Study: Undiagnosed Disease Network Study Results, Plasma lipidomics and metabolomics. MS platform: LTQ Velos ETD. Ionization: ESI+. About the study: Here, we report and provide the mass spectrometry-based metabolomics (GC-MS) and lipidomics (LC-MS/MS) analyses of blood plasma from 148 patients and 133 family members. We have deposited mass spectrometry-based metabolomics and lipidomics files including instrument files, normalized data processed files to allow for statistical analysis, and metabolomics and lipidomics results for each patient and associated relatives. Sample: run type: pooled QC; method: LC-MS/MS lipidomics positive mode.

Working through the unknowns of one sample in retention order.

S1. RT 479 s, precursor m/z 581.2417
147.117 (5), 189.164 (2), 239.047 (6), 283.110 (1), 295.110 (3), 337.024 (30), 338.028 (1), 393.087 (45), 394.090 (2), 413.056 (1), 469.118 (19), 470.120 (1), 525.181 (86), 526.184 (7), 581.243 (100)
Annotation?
Neutral losses: C4H8 to 525.181. By mass alone: 147.117 C11H15+.

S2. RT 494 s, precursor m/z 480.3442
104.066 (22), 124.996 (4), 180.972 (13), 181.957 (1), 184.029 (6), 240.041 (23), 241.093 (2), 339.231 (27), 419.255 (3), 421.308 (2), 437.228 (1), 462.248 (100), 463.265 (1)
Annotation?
The ion is C24H51NO6P+. This scan alone may not settle the call. Some main peaks are unassigned, so the spectrum may be mixed.

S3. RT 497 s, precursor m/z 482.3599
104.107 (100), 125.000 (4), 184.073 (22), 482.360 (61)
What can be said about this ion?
Likely the lipid LPC O-16:0 (C24H52NO6P, [M+H]+).
Peak assignments: 482.360 C24H53NO6P+ precursor; 184.073 C5H15NO4P+; 104.107 C5H14NO+

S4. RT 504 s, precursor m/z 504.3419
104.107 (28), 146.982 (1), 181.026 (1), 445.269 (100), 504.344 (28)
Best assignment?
Tentatively the lipid LPC O-16:0 (C24H52NO6P, [M+Na]+).
Peak assignments: 504.344 C24H52NNaO6P+ precursor; 445.269 C21H43NaO6P+ (C3H9N lost); 104.107 C5H14NO+

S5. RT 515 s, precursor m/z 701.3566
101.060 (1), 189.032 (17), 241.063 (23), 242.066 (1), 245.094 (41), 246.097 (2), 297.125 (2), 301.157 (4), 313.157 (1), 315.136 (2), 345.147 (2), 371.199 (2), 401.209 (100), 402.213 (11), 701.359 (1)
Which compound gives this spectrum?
Tentative composition C35H59O10P2+.
Peak assignments: 701.359 C35H59O10P2+ precursor; 401.209 C20H34O6P+; 245.094 C11H18O4P+; 241.063 C11H14O4P+; 189.032 C7H10O4P+

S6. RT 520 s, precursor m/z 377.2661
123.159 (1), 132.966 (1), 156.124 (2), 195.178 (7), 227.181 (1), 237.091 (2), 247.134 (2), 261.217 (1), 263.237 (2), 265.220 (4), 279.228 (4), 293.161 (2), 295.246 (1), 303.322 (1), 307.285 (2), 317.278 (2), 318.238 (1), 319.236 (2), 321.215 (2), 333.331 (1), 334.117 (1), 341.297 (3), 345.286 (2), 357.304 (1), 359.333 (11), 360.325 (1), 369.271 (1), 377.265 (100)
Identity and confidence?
Tentative composition C21H38NaO4+. This ion alone may not settle the call.

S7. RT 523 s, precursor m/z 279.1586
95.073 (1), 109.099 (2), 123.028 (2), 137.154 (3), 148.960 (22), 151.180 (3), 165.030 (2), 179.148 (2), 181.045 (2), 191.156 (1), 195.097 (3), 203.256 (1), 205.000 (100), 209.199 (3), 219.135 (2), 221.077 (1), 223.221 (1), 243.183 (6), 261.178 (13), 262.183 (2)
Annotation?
The ion is C16H23O4+. This scan alone may not settle the call. Some main peaks are unassigned, so the spectrum may be mixed.

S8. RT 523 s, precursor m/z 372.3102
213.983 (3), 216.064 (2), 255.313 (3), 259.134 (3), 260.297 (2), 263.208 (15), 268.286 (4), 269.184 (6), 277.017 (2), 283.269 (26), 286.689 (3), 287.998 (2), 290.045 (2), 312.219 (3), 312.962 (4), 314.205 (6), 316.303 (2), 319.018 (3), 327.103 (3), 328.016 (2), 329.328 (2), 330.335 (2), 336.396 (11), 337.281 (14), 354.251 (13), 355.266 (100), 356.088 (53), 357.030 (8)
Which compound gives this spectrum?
Tentative composition C21H42NO4+. Some main peaks are unassigned, so the spectrum may be mixed.

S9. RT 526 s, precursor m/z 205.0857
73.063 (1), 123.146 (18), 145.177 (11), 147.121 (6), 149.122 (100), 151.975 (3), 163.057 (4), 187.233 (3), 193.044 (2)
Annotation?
Tentative composition C12H13O3+. This scan alone may not settle the call. Some main peaks are unassigned, so the spectrum may be mixed.

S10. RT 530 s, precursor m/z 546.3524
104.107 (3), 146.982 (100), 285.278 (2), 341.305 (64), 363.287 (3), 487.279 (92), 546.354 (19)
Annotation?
Likely the lipid LPC 18:0 (C26H54NO7P, [M+Na]+).
Peak assignments: 546.354 C26H54NNaO7P+ precursor; 487.279 C23H45NaO7P+ (C3H9N lost); 341.305 C21H41O3+; 146.982 C2H5NaO4P+

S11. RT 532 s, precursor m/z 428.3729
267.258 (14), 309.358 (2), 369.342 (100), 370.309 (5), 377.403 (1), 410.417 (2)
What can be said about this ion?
Tentative composition C25H50NO4+. This scan alone may not settle the call. Some main peaks are unassigned, so the spectrum may be mixed.

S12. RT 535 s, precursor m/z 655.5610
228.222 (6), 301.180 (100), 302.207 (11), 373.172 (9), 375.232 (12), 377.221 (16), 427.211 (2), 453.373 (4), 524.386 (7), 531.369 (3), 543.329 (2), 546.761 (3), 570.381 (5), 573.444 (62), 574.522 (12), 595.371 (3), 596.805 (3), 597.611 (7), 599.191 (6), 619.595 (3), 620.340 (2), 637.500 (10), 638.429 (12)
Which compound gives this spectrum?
Tentative composition C38H75N2O6+. This scan alone may not settle the call.

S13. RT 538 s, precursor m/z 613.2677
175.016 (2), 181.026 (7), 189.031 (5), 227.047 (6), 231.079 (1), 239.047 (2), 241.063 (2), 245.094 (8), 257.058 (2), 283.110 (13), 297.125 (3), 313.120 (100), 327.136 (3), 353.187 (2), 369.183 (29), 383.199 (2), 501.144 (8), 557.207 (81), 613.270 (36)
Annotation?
Formula candidates: C30H47O9P2+ 0.21. Neutral losses: C4H8 to 557.207.

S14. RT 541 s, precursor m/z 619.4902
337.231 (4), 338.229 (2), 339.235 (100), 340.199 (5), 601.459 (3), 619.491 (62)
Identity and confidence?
Tentative composition C36H68NaO6+. This scan alone may not settle the call.

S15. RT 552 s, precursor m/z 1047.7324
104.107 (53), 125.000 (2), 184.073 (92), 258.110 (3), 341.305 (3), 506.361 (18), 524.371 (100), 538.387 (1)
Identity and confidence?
The ion is C52H109N2O14P2+. Likely class: Glycerophospholipids.
Peak assignments: 184.073 C5H15NO4P+; 104.107 C5H14NO+
